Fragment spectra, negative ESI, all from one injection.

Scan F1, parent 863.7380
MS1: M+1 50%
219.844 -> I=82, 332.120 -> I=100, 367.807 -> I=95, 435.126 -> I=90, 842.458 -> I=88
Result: Best ion formula, uncertain: C53H99O8-. Some main peaks are unassigned, so the spectrum may be mixed. Observed at 1047 s. CE 25.

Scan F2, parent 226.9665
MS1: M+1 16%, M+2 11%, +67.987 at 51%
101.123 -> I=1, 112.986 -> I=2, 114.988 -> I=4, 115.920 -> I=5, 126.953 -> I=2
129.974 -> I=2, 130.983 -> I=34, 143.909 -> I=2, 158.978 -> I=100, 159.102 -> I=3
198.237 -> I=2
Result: Likely inorganic or metal-containing ion. Observed at 1046 s. CE 25.

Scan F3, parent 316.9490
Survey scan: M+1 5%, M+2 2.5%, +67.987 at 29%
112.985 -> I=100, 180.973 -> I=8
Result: Likely salt cluster ion: C5HO6F6Na2-. Observed at 1047 s. CE 25.

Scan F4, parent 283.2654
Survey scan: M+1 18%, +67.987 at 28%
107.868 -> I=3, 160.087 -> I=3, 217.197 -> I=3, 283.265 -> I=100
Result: Ion formula C18H35O2-; adduct and structure open. Observed at 1048 s. CE 25.

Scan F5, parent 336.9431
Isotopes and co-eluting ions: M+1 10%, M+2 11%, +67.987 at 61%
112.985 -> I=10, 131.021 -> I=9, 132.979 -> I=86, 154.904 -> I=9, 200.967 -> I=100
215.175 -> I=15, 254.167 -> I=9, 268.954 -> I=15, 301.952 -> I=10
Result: Likely inorganic or metal-containing ion. Observed at 1048 s. CE 25.

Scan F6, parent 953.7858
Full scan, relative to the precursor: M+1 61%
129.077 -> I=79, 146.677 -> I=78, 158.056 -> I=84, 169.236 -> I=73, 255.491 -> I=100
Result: Best ion formula, uncertain: C60H105O8-. A better scan would help confirm this. Some main peaks are unassigned, so the spectrum may be mixed. Observed at 1045 s. CE 25.

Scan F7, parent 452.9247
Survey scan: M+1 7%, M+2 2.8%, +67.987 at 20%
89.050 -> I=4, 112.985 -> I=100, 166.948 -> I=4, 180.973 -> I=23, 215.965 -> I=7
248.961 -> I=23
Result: Likely inorganic or metal-containing ion. Observed at 1049 s. CE 25.

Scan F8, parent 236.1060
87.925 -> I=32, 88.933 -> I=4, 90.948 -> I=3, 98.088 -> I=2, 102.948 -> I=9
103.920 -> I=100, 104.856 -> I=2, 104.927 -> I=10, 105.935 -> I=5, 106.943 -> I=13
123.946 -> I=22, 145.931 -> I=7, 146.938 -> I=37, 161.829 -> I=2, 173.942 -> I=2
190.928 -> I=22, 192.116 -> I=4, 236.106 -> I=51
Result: Likely inorganic or metal-containing ion. The spectrum may be mixed. Observed at 1045 s. CE 25.

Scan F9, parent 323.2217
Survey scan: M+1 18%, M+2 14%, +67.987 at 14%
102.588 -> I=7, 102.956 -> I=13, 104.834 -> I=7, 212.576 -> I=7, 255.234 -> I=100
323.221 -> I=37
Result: Best ion formula, uncertain: C17H32NaO4-. This ion alone may not settle the call. Observed at 1051 s. CE 25.
Peak assignments: 255.234 C16H31O2- loss of CHNaO2 | 323.221 C17H32NaO4- (precursor)

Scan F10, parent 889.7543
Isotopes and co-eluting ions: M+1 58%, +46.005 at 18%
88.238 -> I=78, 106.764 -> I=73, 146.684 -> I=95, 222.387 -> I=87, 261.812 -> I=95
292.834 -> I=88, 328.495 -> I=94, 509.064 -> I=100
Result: Best ion formula, uncertain: C55H101O8-. A better scan would help confirm this. Some main peaks are unassigned, so the spectrum may be mixed. Observed at 1045 s. CE 25.

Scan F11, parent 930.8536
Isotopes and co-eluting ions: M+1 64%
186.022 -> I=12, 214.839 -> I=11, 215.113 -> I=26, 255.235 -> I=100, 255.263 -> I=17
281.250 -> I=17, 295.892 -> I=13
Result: Best ion formula, uncertain: C59H112NO6-. A better scan would help confirm this. Observed at 1050 s. CE 25.
Peak assignments: 255.235 C16H31O2- | 281.250 C18H33O2-

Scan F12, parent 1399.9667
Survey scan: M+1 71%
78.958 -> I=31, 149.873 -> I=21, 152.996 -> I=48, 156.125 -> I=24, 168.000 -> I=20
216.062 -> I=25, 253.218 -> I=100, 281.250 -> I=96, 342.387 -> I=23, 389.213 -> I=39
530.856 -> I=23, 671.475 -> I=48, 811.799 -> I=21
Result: Best ion formula, uncertain: C77H141O17P2-. A better scan would help confirm this. Observed at 1048 s. CE 25.
Peak assignments: 78.958 O3P- | 152.996 C3H6O5P- | 253.218 C16H29O2- | 281.250 C18H33O2- | 389.213 C26H29O3-

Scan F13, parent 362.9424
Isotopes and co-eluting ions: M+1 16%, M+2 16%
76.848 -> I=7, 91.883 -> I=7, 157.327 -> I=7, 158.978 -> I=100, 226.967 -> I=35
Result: Likely inorganic or metal-containing ion. A better scan would help confirm this. Observed at 1049 s. CE 25.

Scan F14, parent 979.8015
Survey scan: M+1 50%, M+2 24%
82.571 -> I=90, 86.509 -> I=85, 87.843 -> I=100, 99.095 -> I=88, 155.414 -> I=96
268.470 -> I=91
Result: Best ion formula, uncertain: C62H107O8-. A better scan would help confirm this. Some main peaks are unassigned, so the spectrum may be mixed. Observed at 1051 s. CE 25.

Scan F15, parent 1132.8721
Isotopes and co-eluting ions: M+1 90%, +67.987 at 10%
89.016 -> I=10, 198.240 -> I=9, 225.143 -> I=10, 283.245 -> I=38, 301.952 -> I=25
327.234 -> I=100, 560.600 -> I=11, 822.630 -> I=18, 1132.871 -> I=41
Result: Probably PC 62:10, C70H120NO8P, as [M-H]-. Observed at 1046 s. CE 25.
Peak assignments: 283.245 C21H31- | 327.234 C22H31O2- | 1132.871 C70H119NO8P- (precursor)

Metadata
Organism: Homo sapiens
Mass spectrometer: ABI Sciex 6600 TripleTOF
Preparation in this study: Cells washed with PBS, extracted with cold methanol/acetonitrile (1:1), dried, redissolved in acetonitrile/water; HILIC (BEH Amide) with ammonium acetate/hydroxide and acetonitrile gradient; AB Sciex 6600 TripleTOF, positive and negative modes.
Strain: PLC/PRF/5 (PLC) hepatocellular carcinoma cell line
Material: Cultured cells
Genotype: circLARP2 knockout
This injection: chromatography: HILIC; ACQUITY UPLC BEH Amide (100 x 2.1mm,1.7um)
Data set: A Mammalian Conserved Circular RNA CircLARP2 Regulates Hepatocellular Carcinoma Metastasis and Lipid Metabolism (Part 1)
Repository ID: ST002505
